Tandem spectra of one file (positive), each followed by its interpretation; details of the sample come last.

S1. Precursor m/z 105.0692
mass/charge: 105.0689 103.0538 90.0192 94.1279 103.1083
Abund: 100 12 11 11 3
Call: Ion formula C8H9+; adduct and structure open. Possibly formed in the source. Retention time: 301 s.

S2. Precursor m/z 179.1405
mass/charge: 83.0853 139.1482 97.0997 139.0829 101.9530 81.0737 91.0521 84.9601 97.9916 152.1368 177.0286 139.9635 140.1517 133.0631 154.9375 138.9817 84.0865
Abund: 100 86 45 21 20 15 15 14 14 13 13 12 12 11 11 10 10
assignment: [C6H11+] [C10H19+] [C7H13+] - - - - - - - - - - - - - -
Call: Tentative composition C10H20NaO+. This ion alone may not settle the call. Confidence 0.86. Retention time: 307 s.

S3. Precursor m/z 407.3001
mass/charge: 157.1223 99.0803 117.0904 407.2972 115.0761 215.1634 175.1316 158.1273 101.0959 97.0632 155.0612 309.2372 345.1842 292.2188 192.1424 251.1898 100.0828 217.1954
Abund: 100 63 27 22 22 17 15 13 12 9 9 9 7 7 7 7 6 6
assignment: [C9H17O2+] [C6H11O+] [C6H13O2+] [precursor] [C6H11O2+] [C12H23O3+] [C9H19O3+] - [C6H13O+] - - - - - - - - [C16H25+]
Call: Likely formula C21H42O7 ([M+H]+, ion C21H43O7+). Likely class: Organooxygen compounds. Confidence 0.87. Retention time: 309 s.
Possible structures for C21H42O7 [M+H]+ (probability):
  C=CCOCC(C)OCC(C)OCC(C)OCC(C)OCC(C)OCC(C)O: 45%
  none of these: 55%

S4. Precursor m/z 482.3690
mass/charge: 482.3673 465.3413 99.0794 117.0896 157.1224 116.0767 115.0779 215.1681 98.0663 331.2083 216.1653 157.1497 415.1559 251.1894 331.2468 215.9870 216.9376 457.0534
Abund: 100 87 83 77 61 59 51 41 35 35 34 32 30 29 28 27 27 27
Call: Ion formula C24H52NO8+; adduct and structure open. This scan alone may not settle the call. Some main peaks are unassigned, so the spectrum may be mixed. Retention time: 330 s.

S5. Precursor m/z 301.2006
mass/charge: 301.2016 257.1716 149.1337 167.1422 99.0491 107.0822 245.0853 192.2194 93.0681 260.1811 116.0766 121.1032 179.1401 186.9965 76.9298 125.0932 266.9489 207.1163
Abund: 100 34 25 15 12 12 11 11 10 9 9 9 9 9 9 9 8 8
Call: Tentative composition C16H29O5+. Retention time: 353 s.

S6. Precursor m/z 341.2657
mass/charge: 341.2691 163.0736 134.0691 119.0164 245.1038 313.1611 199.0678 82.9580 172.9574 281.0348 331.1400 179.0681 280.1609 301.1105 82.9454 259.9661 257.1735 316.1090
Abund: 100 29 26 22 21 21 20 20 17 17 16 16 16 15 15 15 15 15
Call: Ion formula C18H38NaO4+; adduct and structure open. This ion alone may not settle the call. Some main peaks are unassigned, so the spectrum may be mixed. Retention time: 357 s.

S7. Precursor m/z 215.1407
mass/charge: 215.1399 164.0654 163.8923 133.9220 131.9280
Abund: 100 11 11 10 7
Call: Ion formula C13H20NaO+; adduct and structure open. This ion alone may not settle the call. Retention time: 360 s.

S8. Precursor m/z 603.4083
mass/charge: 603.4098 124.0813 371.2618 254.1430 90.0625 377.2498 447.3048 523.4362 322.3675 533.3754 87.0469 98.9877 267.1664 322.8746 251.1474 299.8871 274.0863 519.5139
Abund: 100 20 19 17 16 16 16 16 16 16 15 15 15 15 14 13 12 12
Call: Ion formula C30H60NaO10+; adduct and structure open. This ion alone may not settle the call. Some main peaks are unassigned, so the spectrum may be mixed. Retention time: 368 s.

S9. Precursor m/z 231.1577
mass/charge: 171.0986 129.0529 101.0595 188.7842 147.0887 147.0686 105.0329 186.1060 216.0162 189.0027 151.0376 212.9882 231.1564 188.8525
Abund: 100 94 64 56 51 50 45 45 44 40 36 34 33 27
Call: Tentative composition C12H23O4+. Some main peaks are unassigned, so the spectrum may be mixed. Retention time: 386 s.

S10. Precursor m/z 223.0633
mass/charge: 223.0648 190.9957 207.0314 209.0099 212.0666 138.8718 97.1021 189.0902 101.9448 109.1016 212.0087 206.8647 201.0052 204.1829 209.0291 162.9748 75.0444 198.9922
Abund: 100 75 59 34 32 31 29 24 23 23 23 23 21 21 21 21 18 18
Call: Small ions: 97.1021 C7H13+, 75.0444 C3H7O2+. Retention time: 393 s.

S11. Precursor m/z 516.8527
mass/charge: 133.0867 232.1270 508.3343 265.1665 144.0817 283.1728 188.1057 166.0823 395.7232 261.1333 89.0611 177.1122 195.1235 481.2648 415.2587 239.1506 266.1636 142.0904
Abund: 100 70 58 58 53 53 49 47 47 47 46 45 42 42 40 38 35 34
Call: Small ions: 144.0817 C10H10N+. Retention time: 401 s.

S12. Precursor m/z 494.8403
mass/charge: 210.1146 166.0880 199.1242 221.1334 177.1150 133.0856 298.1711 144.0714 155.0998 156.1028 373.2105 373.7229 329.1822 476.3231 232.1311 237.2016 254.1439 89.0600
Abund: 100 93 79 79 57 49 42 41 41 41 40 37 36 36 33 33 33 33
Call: Small ions: 156.1028 C8H14NO2+, 89.0600 C4H9O2+. Often a marker: 89.0600 (polyethylene glycol unit); isomers are possible. Retention time: 403 s.

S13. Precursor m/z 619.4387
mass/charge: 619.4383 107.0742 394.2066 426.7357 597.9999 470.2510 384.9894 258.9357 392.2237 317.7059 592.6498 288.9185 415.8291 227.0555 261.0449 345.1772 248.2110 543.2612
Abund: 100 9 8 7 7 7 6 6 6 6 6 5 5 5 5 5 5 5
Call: Tentative composition C31H64NaO10+. This ion alone may not settle the call. Retention time: 403 s.

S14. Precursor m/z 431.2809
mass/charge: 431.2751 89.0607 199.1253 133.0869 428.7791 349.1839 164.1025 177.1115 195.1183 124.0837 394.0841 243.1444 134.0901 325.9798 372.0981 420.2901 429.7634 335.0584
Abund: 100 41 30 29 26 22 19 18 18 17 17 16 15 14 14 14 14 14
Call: Small ions: 89.0607 C4H9O2+. Often a marker: 89.0607 (polyethylene glycol unit); isomers are possible. Retention time: 405 s.

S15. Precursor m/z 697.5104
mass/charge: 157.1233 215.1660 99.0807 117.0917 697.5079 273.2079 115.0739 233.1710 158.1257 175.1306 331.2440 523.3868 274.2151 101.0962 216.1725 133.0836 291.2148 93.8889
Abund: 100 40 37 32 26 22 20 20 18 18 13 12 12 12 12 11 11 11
assignment: [C9H17O2+] - [C6H11O+] [C6H13O2+] [precursor] [C15H29O4+] [C6H11O2+] - - - [C25H31+] [C27H55O9+] - [C6H13O+] - - [C15H31O5+] -
Call: Tentative composition C36H73O12+. Confidence 0.71. Retention time: 408 s.
Possible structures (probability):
  C=CCOCC(C)OCC(C)OCC(C)OCC(C)OCC(C)OCC(C)OCC(C)OCC(C)OCC(C)OCC(C)OCC(C)O as [M+H]+ (in silico): 13%
  PPG (12), CC(O)COC(C)COC(C)COC(C)COC(C)COC(C)COC(C)COC(C)COC(C)COC(C)COC(C)COC(C)CO as [M+H-H2O]+: 3%
  C=CCOC(C)COC(C)COC(C)COC(C)COC(C)COC(C)COC(C)COC(C)COC(C)COC(C)COC(C)CO as [M+H]+ (in silico): 3%
  none of these: 81%

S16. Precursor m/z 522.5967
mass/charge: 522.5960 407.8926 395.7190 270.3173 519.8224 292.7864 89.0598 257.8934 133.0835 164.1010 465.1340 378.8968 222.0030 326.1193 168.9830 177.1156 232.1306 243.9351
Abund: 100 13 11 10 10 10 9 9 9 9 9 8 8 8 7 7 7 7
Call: Tentative composition C36H76N+. Retention time: 439 s.

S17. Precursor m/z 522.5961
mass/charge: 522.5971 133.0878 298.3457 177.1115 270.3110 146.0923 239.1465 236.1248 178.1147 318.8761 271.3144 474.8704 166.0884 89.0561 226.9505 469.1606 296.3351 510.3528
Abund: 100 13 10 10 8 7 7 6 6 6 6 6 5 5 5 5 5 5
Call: Tentative composition C36H76N+. Retention time: 477 s.

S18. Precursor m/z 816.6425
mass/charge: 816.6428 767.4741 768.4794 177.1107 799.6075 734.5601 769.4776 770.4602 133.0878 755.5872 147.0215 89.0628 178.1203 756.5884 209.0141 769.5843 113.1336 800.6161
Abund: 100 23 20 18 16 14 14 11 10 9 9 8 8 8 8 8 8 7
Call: Small ions: 113.1336 C8H17+. Retention time: 528 s.

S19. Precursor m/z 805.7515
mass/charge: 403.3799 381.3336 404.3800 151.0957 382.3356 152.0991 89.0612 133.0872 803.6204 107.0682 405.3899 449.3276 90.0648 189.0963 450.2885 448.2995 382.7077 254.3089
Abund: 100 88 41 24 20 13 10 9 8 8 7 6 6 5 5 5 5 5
assignment: [C24H51O4+] [C24H45O3+] - [C6H15O4+] - - - - - - - - - - - - - -
Call: Likely formula C24H50O4 ([2M+H]+, ion C48H101O8+). This ion alone may not settle the call. Confidence 0.71. Retention time: 539 s.

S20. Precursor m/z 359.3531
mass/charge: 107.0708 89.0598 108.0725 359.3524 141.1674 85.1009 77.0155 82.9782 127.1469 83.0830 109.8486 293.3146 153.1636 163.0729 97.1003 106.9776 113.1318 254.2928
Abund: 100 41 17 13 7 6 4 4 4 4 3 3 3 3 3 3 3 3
assignment: [C4H11O3+] - - [precursor] - [C6H13+] - - - - - - - - - - - -
Call: Likely formula C22H46O3 ([M+H]+, ion C22H47O3+). Confidence 0.79. Retention time: 541 s.
Possible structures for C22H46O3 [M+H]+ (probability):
  2-(2-octadecoxyethoxy)ethanol, CCCCCCCCCCCCCCCCCCOCCOCCO: 45%
  none of these: 55%

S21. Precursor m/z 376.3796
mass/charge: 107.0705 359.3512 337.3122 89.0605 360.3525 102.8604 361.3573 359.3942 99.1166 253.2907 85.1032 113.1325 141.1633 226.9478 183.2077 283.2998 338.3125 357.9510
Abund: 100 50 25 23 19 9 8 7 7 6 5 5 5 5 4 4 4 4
assignment: [C4H11O3+] [C22H47O3+] - - - - - - [C7H15+] - - [C8H17+] [C10H21+] - - [C19H39O+] - -
Call: Tentative composition C22H50NO3+. This ion alone may not settle the call. Confidence 0.80. Retention time: 541 s.

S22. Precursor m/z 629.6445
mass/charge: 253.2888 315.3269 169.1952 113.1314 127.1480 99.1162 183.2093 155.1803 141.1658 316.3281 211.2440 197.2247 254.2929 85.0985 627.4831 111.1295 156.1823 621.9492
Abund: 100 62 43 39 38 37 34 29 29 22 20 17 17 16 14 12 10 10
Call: The ion at 315.3269 would be the monomer if this is a proton-bound dimer. Small ions: 169.1952 C12H25+, 155.1803 C11H23+, 127.1480 C9H19+, 113.1314 C8H17+, 99.1162 C7H15+. Retention time: 543 s.

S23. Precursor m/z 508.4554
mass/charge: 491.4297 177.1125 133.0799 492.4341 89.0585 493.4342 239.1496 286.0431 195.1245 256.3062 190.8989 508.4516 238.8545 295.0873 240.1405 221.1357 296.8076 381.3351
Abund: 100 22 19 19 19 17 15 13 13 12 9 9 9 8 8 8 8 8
assignment: [C28H59O6+] - - - - - [C10H23O6+] - - - - [precursor] - - - - - -
Call: Likely formula C28H58O6 ([M+NH4]+, ion C28H62NO6+). Likely class: Organooxygen compounds. This scan alone may not settle the call. Confidence 0.90. Retention time: 546 s.
Possible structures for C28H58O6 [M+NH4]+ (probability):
  2-[2-[2-[2-(2-octadecoxyethoxy)ethoxy]ethoxy]ethoxy]ethanol, CCCCCCCCCCCCCCCCCCOCCOCCOCCOCCOCCO: 36%
  none of these: 64%

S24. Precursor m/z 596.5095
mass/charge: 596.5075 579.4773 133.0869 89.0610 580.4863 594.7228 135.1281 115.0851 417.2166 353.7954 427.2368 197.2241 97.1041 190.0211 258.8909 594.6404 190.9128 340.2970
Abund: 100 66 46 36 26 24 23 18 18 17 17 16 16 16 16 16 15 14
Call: Tentative composition C32H70NO8+. Retention time: 549 s.

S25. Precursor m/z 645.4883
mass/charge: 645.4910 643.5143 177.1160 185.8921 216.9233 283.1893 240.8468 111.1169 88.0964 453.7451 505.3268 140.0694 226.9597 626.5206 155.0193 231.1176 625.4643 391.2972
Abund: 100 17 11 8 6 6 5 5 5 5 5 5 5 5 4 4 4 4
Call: Small ions: 111.1169 C8H15+. Retention time: 558 s.

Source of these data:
Source given for the study: Homo sapiens
Instrument: maXis
This injection: method: UPLC-Q-TOF maXis positive mode; material: personal beauty product
Data set: Personal Beauty products used during T0 and T7-T9
Repository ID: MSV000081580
